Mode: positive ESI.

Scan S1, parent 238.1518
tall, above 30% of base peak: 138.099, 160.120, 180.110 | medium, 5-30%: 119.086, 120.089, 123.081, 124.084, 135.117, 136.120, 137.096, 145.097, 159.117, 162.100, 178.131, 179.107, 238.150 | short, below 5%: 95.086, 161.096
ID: The ion is C14H21O3+. The selected precursor is its M+1 isotope peak. It comes off at 405 s.

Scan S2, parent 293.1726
tall, above 30% of base peak: 233.115 [C12H18NaO3+], 235.131 [C12H20NaO3+], 293.173 [precursor] | medium, 5-30%: 123.081, 177.091, 219.102, 237.112 | short, below 5%: 95.086 [C7H11+], 107.086 [C8H11+], 109.065 [C7H9O+], 109.101 [C8H13+], 133.101 [C10H13+], 137.096, 139.075 [C8H11O2+], 175.112 [C12H15O+], 217.123, 233.154 [C15H21O2+], 275.165
ID: Ion formula probably C15H26NaO4+. (p = 0.65). It comes off at 410 s.

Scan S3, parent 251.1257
tall, above 30% of base peak: 251.126 [precursor] | medium, 5-30%: 97.065 [C6H9O+], 109.065 [C7H9O+], 111.044 [C6H7O2+], 121.101, 123.081, 145.101 [C11H13+], 149.096 [C10H13O+], 151.075 [C9H11O2+], 163.112 [C11H15O+], 173.132, 175.075, 191.106 [C12H15O2+], 191.143, 193.122 [C12H17O2+], 233.117, 233.153 | short, below 5%: 205.123
ID: Ion formula probably C12H20NaO4+. (p = 0.85). It comes off at 409 s.

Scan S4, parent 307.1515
tall, above 30% of base peak: 307.152 [precursor] | medium, 5-30%: 123.081, 247.094 [C12H16NaO4+] | short, below 5%: 93.070 [C7H9+], 97.065 [C6H9O+], 109.065 [C7H9O+], 121.101, 137.096, 149.096 [C10H13O+], 209.079 [C9H14NaO4+], 229.023, 243.054, 243.138, 247.131 [C13H20NaO3+], 249.110 [C12H18NaO4+], 261.065, 261.148 [C14H22NaO3+], 289.142 [C15H22NaO4+]
ID: C15H24NaO5+; most likely C15H24O5 as [M+Na]+. No structure assigned. (p = 0.77). It comes off at 404 s.

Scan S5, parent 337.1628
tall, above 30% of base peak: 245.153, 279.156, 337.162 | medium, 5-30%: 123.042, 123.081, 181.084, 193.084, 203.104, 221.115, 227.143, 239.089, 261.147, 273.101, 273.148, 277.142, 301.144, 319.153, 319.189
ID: Mass differences fit 2 H2O to 301.144, C2H4O2 to 277.142, CH2O2 + H2O to 273.148. Formula candidates: C16H26NaO6+ 0.29. It comes off at 408 s.

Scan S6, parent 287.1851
tall, above 30% of base peak: 111.081 [C7H11O+], 113.060 [C6H9O2+], 123.081, 124.084, 125.060 [C7H9O2+], 153.091 [C9H13O2+], 155.070 [C8H11O3+], 211.133 [C12H19O3+], 229.143 [C12H21O4+], 242.147 | medium, 5-30%: 97.065 [C6H9O+], 99.081 [C6H11O+], 109.101 [C8H13+], 125.096 [C8H13O+], 127.112 [C8H15O+], 195.102, 213.112 [C11H17O4+], 251.164 [C15H23O3+]
ID: C15H27O5+; most likely C15H26O5 as [M+H]+. No structure assigned. (p = 0.85). It comes off at 393 s.

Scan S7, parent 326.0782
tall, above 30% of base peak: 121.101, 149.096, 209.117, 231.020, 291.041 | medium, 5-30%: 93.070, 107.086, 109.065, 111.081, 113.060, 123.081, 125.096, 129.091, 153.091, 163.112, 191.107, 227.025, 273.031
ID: Mass differences fit H2O + NH3 to 291.041. Formula candidates: C14H17NO6P+ 0.51. If right, neutral C14H16NO6P, [M+H]+. Under C14H17NO6P+: main product ions: 291.041 C14H12O5P+, 273.031 C14H10O4P+, 231.020 C12H8O3P+, 209.117 C12H17O3+, 191.107 C12H15O2+, 163.112 C11H15O+, 153.091 C9H13O2+, 149.096 C10H13O+, 129.091 C7H13O2+, 125.096 C8H13O+, 113.060 C6H9O2+, 111.081 C7H11O+, 109.065 C7H9O+, 107.086 C8H11+, 93.070 C7H9+. It comes off at 397 s.

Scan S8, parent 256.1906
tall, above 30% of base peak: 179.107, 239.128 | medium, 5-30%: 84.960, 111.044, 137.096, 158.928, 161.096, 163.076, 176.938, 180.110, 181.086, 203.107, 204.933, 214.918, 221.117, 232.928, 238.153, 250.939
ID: The ion is C14H26NO3+. Much of the strong signal is not assigned to this ion. It comes off at 413 s.

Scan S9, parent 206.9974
tall, above 30% of base peak: 172.029 [C8H9ClO2+•], 206.997 [precursor] | medium, 5-30%: 107.086, 111.044 [C6H7O2+], 119.086, 147.117, 149.096, 151.032, 165.091, 165.128 | short, below 5%: 121.101, 123.080, 133.102, 147.080, 161.096, 161.132, 189.091, 189.127
ID: C8H9Cl2O2+; most likely C8H8Cl2O2 as [M+H]+. No structure assigned. (p = 0.78). It comes off at 403 s.

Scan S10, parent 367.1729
tall, above 30% of base peak: 307.152 [C15H24NaO5+], 367.172 [precursor] | medium, 5-30%: 97.065 [C6H9O+], 99.045 [C5H7O2+], 109.065 [C7H9O+], 123.042 [C5H8NaO2+], 123.081, 135.081 [C9H11O+], 139.075 [C8H11O2+], 163.074 [C8H12NaO2+], 181.084 [C8H14NaO3+], 223.095 [C10H16NaO4+], 231.099 [C12H16NaO3+], 253.105 [C11H18NaO5+], 307.188, 309.168 [C15H26NaO5+], 349.163 [C17H26NaO6+], 349.205
ID: Ion formula probably C17H28NaO7+. (p = 0.78). It comes off at 412 s.

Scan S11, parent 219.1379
tall, above 30% of base peak: 93.070 [C7H9+], 159.117 [C12H15+], 177.091 [C11H13O2+], 203.143, 219.138 [precursor] | medium, 5-30%: 94.078, 95.086 [C7H11+], 111.081 [C7H11O+], 119.086 [C9H11+], 123.081, 133.101 [C10H13+], 135.117 [C10H15+], 139.075 [C8H11O2+], 145.101 [C11H13+], 161.096 [C11H13O+], 177.127 [C12H17O+], 201.091, 201.128 [C14H17O+]
ID: The ion is C14H19O2+. (p = 1.00). It comes off at 405 s.

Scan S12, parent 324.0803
tall, above 30% of base peak: 121.101, 209.117, 229.022 [C10H14BrO+], 289.044 [C12H18BrO3+] | medium, 5-30%: 93.070 [C7H9+], 111.081 [C7H11O+], 113.060 [C6H9O2+], 123.081, 129.091 [C7H13O2+], 149.097 [C10H13O+], 163.112 [C11H15O+], 172.996 [C7H10Br+], 191.106, 196.996 [C9H10Br+], 204.108, 225.027 [C11H14Br+], 264.129, 271.033 [C12H16BrO2+]
ID: Ion formula probably C12H23BrNO4+. (p = 0.73). It comes off at 397 s.

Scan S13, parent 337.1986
tall, above 30% of base peak: 245.154, 279.156 [C14H24NaO4+], 337.199 [precursor] | medium, 5-30%: 123.042 [C5H8NaO2+], 123.081, 181.084 [C8H14NaO3+], 221.115 [C11H18NaO3+], 227.143, 261.146 [C14H22NaO3+], 273.148, 277.141 [C14H22NaO4+], 301.144, 319.189 [C17H28NaO4+] | short, below 5%: 87.045 [C4H7O2+], 163.074 [C8H12NaO2+], 239.089 [C10H16NaO5+], 273.103, 319.152
ID: Ion formula probably C17H30NaO5+. (p = 0.72). It comes off at 406 s.

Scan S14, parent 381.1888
tall, above 30% of base peak: 179.104 [C9H16NaO2+], 223.094 [C10H16NaO4+], 381.189 [precursor] | medium, 5-30%: 123.081, 209.079 [C9H14NaO4+], 211.094 [C9H16NaO4+], 233.151 [C13H22NaO2+], 321.168 [C16H26NaO5+] | short, below 5%: 95.086 [C7H11+], 97.065 [C6H9O+], 111.081 [C7H11O+], 121.102, 163.074 [C8H12NaO2+], 293.173 [C15H26NaO4+], 307.153 [C15H24NaO5+], 321.131 [C15H22NaO6+], 325.089, 363.179 [C18H28NaO6+]
ID: Ion formula probably C18H30NaO7+. This spectrum alone may not be enough to confirm it. (p = 0.66). It comes off at 417 s.

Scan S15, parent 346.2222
tall, above 30% of base peak: 95.086 [C7H11+], 97.065 [C6H9O+], 99.044 [C5H7O2+], 107.086 [C8H11+], 109.065 [C7H9O+], 109.102 [C8H13+], 111.081 [C7H11O+], 113.060 [C6H9O2+], 121.101, 123.081, 125.096 [C8H13O+], 137.096, 139.076 [C8H11O2+], 153.091 [C9H13O2+], 169.086 [C9H13O3+], 305.136, 311.185 [C17H27O5+] | medium, 5-30%: 179.106 [C11H15O2+]
ID: Ion formula probably C17H32NO6+. (p = 0.58). It comes off at 409 s.

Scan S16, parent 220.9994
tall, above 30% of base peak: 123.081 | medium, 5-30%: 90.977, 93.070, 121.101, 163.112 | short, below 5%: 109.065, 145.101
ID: Unassigned. It comes off at 401 s.

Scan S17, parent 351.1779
tall, above 30% of base peak: 351.178 [precursor] | medium, 5-30%: 123.042 [C5H8NaO2+], 123.081, 193.084 [C9H14NaO3+], 233.116 [C12H18NaO3+], 283.089, 291.121 [C14H20NaO5+], 291.157 [C15H24NaO4+], 293.137 [C14H22NaO5+] | short, below 5%: 90.977, 101.060 [C5H9O2+], 109.065 [C7H9O+], 149.096 [C10H13O+], 181.084 [C8H14NaO3+], 203.105 [C11H16NaO2+], 277.142 [C14H22NaO4+], 293.173 [C15H26NaO4+], 333.168 [C17H26NaO5+]
ID: Ion formula probably C17H28NaO6+. (p = 0.64). It comes off at 415 s.

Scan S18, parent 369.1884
tall, above 30% of base peak: 309.167 [C15H26NaO5+], 369.188 [precursor] | medium, 5-30%: 95.086 [C7H11+], 97.065 [C6H9O+], 121.101, 123.042 [C5H8NaO2+], 123.081, 139.075 [C8H11O2+], 179.105 [C9H16NaO2+], 181.084 [C8H14NaO3+], 183.063 [C7H12NaO4+], 197.078 [C8H14NaO4+], 215.126 [C9H20NaO4+], 223.094 [C10H16NaO4+], 235.130 [C12H20NaO3+], 237.110 [C11H18NaO4+], 295.151 [C14H24NaO5+], 341.091
ID: C17H30NaO7+; most likely C17H30O7 as [M+Na]+. No structure assigned. (p = 0.83). It comes off at 409 s.

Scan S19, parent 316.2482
tall, above 30% of base peak: 109.065 [C7H9O+], 111.044 [C6H7O2+], 111.081 [C7H11O+], 113.060 [C6H9O2+], 175.112, 193.122, 221.117, 239.128, 281.139, 299.149 | medium, 5-30%: 101.060 [C5H9O2+], 121.102, 123.081, 147.117 [C11H15+], 203.107, 211.133, 253.179 [C15H25O3+], 257.138
ID: Ion formula probably C17H34NO4+. (p = 0.83). It comes off at 404 s.

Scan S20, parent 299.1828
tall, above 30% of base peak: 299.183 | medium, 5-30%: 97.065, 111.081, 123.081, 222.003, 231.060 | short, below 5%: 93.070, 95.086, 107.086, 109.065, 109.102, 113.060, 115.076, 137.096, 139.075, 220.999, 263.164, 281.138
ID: Mass differences fit 2 H2O to 263.164. Fragments with one fitting formula: 109.102 C8H13+, 107.086 C8H11+, 97.065 C6H9O+, 95.086 C7H11+, 93.070 C7H9+. It comes off at 395 s.

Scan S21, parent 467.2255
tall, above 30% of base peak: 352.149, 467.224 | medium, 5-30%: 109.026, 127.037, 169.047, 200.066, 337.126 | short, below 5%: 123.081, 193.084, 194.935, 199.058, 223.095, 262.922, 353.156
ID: Formula candidates: C22H36NaO9+ 0.14. It comes off at 416 s.

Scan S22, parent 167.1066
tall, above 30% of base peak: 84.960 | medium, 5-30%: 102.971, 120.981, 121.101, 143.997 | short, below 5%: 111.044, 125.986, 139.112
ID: Ion formula probably C10H15O2+. Much of the strong signal is not assigned to this ion. It comes off at 412 s.

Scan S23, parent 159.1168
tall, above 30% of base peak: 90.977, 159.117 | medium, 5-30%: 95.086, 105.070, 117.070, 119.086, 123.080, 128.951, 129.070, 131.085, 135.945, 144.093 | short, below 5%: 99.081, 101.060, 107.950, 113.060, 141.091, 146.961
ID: Ion formula probably C12H15+. It comes off at 406 s.

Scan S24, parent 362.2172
tall, above 30% of base peak: 97.065 [C6H9O+], 99.045 [C5H7O2+], 123.081, 281.175 [C16H25O4+] | medium, 5-30%: 95.086 [C7H11+], 101.060 [C5H9O2+], 109.065 [C7H9O+], 109.102 [C8H13+], 111.081 [C7H11O+], 113.060 [C6H9O2+], 121.101, 125.060 [C7H9O2+], 137.096, 139.076 [C8H11O2+], 153.091 [C9H13O2+], 179.107 [C11H15O2+], 207.102, 327.179
ID: Ion formula probably C17H32NO7+. (p = 0.57). It comes off at 410 s.
Structure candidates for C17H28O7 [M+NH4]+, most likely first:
  Monic acid A, CC(=CC(=O)O)CC1OCC(CC2OC2C(C)C(C)O)C(O)C1O 38%
  CC(=CC(=O)O)C(O)C1OCC(CC=CC(C)C(C)O)C(O)C1O 5%
  other 57%

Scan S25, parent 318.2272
tall, above 30% of base peak: 123.081 | medium, 5-30%: 95.086 [C7H11+], 97.065 [C6H9O+], 99.045 [C5H7O2+], 101.060 [C5H9O2+], 107.086 [C8H11+], 109.065 [C7H9O+], 109.101 [C8H13+], 111.081 [C7H11O+], 113.060 [C6H9O2+], 115.076 [C6H11O2+], 121.101, 137.096, 139.075 [C8H11O2+], 169.086 [C9H13O3+], 181.122, 209.117, 283.154
ID: C16H32NO5+; most likely C16H28O5 as [M+NH4]+. No structure assigned. (p = 0.72). It comes off at 399 s.

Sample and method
Mass spectrometer: Q Exactive
Study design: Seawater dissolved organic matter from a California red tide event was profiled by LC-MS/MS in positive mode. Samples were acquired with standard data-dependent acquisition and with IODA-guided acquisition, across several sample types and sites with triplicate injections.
Run type: blank
Method: IODA acquisition, positive mode
Dataset: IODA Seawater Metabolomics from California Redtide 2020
